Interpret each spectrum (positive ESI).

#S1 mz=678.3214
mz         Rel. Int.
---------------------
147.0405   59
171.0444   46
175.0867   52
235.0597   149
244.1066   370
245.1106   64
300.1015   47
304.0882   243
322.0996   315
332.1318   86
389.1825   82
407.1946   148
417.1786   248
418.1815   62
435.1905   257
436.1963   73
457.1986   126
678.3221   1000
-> Formula candidates: C37H48N3O7S+ (score 0.11, explains 100%). Retention time: 1.5 min.

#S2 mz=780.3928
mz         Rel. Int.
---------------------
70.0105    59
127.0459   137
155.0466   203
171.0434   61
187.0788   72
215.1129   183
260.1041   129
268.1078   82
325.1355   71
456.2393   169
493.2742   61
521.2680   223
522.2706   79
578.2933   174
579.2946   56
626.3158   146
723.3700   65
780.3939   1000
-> Unknown. Retention time: 2.3 min.

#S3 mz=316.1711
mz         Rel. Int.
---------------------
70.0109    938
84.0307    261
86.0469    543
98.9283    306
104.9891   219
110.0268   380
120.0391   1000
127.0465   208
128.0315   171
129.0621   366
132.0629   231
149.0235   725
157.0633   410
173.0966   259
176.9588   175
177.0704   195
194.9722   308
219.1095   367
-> Unknown. Retention time: 1.4 min.

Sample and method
Mass spectrometer: impact HD
Study design: Human gut bacteria were grown anaerobically in diluted BHI supplemented with coffee extract or a chemical mixture to study microbial biotransformation. Cultures of four species are compared with uninoculated medium controls and unsupplemented cultures.
Sample metadata: time: 48 h; treatment: coffee extract; extract: 50% methanol-water; medium: diluted BHI; run type: medium control; setting: anaerobic
Dataset: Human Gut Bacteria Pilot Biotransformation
